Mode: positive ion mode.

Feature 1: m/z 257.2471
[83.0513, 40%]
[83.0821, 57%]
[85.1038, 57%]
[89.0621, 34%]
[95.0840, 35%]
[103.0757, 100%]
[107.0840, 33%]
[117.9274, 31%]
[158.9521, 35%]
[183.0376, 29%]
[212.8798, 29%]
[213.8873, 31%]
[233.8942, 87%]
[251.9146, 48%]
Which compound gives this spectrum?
Small ions: 103.0757 C5H11O2+. Elutes at 403 s.

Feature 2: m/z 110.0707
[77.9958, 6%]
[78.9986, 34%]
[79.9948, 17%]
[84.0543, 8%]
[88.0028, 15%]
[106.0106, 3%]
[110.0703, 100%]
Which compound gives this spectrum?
Best ion formula, uncertain: C5H8N3+. This scan alone may not settle the call. Elutes at 593 s.

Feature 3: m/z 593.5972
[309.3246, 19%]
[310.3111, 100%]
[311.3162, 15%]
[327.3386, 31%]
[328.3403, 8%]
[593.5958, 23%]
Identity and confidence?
[M+H]+ of C38H76N2O2; probably CCCCCCCCCCCCCCCCCC(=O)NCCNC(=O)CCCCCCCCCCCCCCCCC or a near isomer. Likely class: Fatty Acyls. Estimated probability 0.74. Elutes at 591 s.
Ranked candidates for C38H76N2O2 [M+H]+: CCCCCCCCCCCCCCCCCC(=O)NCCNC(=O)CCCCCCCCCCCCCCCCC 0.74 | none of these 0.26

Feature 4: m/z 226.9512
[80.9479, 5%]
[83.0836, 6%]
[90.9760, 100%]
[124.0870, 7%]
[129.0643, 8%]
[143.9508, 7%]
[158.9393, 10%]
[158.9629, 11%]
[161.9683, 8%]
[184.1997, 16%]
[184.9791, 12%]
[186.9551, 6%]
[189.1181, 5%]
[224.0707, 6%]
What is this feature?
Probably not a sample metabolite as such: salt cluster ion, C3H3O6Na4+. This scan alone may not settle the call. Estimated probability 0.95. Elutes at 596 s.

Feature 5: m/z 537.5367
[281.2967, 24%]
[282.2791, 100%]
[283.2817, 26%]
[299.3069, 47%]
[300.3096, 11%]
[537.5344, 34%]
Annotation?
[M+H]+ of C34H68N2O2; a weak lead is N-[2-(hexadecanoylamino)ethyl]hexadecanamide, CCCCCCCCCCCCCCCC(=O)NCCNC(=O)CCCCCCCCCCCCCCC or something close to it. Likely class: Fatty Acyls. This scan alone may not settle the call. Estimated probability 0.63. Elutes at 446 s.
Ranked candidates for C34H68N2O2 [M+H]+: N-[2-(hexadecanoylamino)ethyl]hexadecanamide, CCCCCCCCCCCCCCCC(=O)NCCNC(=O)CCCCCCCCCCCCCCC 0.63 | none of these 0.37

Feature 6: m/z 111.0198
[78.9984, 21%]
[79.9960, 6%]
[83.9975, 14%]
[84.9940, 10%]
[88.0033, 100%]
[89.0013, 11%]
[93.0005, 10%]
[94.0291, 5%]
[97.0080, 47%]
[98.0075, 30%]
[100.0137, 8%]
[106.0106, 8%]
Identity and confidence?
Best ion formula, uncertain: C2H8O3P+. This scan alone may not settle the call. Some main peaks are unassigned, so the spectrum may be mixed. Elutes at 521 s.

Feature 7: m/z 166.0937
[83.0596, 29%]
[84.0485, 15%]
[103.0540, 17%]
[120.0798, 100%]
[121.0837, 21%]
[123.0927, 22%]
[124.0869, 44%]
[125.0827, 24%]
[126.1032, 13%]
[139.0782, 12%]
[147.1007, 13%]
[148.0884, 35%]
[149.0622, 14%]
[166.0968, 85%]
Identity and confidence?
Small ions: 83.0596 C4H7N2+. Elutes at 587 s.

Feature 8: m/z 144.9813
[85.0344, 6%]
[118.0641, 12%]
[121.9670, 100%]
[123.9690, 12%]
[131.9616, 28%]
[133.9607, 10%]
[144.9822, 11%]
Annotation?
Best ion formula, uncertain: C2H7ClO3P+. This scan alone may not settle the call. Some main peaks are unassigned, so the spectrum may be mixed. Elutes at 523 s.

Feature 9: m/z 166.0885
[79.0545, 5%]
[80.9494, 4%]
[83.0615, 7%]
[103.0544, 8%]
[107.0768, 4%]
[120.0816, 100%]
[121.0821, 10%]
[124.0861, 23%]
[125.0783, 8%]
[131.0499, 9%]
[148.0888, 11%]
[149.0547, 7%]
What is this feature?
Small ions: 120.0816 C8H10N+. Often a marker: 120.0816 (phenylalanine immonium); isomers are possible. Elutes at 589 s.

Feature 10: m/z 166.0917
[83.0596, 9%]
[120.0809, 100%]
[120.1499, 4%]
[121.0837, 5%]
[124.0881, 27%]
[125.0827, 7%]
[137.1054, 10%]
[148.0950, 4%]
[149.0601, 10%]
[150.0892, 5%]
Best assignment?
No confident match or formula. Elutes at 588 s.

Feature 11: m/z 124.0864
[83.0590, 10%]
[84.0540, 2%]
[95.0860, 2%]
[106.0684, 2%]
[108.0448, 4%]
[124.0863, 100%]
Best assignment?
Composition C6H10N3+; not identified further. Elutes at 481 s.

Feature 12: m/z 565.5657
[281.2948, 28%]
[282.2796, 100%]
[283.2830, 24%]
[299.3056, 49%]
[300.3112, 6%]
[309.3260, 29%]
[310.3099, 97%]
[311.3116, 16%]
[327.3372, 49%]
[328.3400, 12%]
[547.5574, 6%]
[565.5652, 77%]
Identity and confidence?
[M+H]+ of C36H72N2O2; probably N-[2-(hexadecanoylamino)ethyl]octadecanamide, CCCCCCCCCCCCCCCCCC(=O)NCCNC(=O)CCCCCCCCCCCCCCC or a near isomer. Likely class: Fatty Acyls. Estimated probability 0.73. Elutes at 572 s.
Ranked candidates for C36H72N2O2 [M+H]+: N-[2-(hexadecanoylamino)ethyl]octadecanamide, CCCCCCCCCCCCCCCCCC(=O)NCCNC(=O)CCCCCCCCCCCCCCC 0.73 | none of these 0.27

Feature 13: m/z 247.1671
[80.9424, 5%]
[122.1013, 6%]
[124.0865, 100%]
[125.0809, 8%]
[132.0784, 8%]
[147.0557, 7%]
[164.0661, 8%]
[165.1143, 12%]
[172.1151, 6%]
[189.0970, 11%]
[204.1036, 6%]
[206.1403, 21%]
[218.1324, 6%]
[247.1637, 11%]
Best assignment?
Composition C12H19N6+; not identified further. This scan alone may not settle the call. Estimated probability 0.97. Elutes at 599 s.

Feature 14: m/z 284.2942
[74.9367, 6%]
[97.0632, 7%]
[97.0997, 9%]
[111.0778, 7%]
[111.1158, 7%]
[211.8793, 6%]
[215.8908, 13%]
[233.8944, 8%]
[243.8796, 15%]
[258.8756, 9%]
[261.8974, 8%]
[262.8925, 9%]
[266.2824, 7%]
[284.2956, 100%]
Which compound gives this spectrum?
Peaks explained: 266.2824 C18H36N+, 111.1158 C8H15+, 97.0997 C7H13+. Best ion formula, uncertain: C18H38NO+. Elutes at 469 s.

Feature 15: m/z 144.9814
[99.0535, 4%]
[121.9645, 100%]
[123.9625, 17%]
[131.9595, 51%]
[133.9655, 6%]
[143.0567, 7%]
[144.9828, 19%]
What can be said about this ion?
Reads as inorganic or metal-containing ion. Estimated probability 0.80. Elutes at 562 s.

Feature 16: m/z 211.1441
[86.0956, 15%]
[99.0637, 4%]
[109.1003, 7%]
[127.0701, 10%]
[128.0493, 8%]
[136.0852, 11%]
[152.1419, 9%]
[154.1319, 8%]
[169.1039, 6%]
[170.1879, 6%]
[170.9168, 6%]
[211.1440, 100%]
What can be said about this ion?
Peaks explained: 152.1419 C10H18N+, 109.1003 C8H13+, 86.0956 C5H12N+. Best ion formula, uncertain: C11H19N2O2+. Elutes at 505 s.

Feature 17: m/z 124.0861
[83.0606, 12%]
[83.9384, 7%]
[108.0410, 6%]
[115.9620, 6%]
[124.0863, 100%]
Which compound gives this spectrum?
Best ion formula, uncertain: C6H10N3+. This scan alone may not settle the call. Elutes at 423 s.

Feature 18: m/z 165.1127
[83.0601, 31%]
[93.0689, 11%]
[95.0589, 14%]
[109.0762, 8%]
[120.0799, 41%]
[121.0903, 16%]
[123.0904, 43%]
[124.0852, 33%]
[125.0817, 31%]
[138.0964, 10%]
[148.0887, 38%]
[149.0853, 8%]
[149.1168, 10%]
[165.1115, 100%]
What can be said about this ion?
Composition C8H13N4+; not identified further. This scan alone may not settle the call. Elutes at 599 s.

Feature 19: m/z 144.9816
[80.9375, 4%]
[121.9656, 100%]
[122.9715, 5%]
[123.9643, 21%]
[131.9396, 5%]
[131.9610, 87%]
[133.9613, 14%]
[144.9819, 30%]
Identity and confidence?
Reads as inorganic or metal-containing ion. Estimated probability 0.80. Elutes at 593 s.

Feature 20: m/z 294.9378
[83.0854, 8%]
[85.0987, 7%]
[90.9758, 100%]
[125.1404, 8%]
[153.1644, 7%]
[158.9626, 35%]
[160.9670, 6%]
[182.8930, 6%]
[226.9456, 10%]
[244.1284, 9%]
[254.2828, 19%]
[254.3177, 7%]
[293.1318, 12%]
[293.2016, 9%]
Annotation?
Small ions: 83.0854 C6H11+. Elutes at 597 s.

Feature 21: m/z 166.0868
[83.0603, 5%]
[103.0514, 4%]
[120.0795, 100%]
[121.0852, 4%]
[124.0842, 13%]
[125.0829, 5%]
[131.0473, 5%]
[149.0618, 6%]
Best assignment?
Likely Phenylalanine, NC(Cc1ccccc1)C(=O)O (C9H11NO2, [M+H]+). Likely class: Carboxylic acids and derivatives. Estimated probability 0.88. Elutes at 590 s.
Ranked candidates for C9H11NO2 [M+H]+: Phenylalanine, NC(Cc1ccccc1)C(=O)O 0.88 | none of these 0.12

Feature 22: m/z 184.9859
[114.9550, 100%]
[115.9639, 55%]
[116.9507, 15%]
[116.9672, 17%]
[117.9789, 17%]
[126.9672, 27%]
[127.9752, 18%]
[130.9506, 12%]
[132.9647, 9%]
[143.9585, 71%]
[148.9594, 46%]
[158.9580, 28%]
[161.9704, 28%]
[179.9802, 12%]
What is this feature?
Reads as inorganic or metal-containing ion. Estimated probability 0.80. Elutes at 602 s.

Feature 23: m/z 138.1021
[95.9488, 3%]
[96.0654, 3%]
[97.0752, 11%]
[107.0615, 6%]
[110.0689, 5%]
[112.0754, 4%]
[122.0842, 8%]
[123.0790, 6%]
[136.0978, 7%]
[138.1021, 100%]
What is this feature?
Composition C7H12N3+; not identified further. Elutes at 600 s.

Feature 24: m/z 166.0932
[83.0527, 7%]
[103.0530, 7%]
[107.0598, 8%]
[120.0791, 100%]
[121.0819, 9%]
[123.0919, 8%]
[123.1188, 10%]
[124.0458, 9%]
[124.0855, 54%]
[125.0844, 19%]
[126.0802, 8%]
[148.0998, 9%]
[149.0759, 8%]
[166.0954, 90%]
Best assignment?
No annotation. Elutes at 558 s.

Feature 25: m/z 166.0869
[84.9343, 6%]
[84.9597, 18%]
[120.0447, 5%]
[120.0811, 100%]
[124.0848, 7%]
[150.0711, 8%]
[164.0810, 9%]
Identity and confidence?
Ion C9H12NO2+, likely [M+H]+ of C9H11NO2; structure open. This scan alone may not settle the call. Estimated probability 0.83. Elutes at 395 s.
Ranked candidates for C9H11NO2 [M+H]+: Phenylalanine, NC(Cc1ccccc1)C(=O)O 0.16 | none of these 0.84

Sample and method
Study organism: Homo sapiens
Acquired on: maXis
Sample: method: C18 reverse phase, positive ESI, maXis Impact HD; strain: Escherichia coli MS 57-2; material: culture supernatant; extract: SPE, 100% methanol elution; setting: aerobic; medium: tryptic soy broth
Study: HMP cultures full set
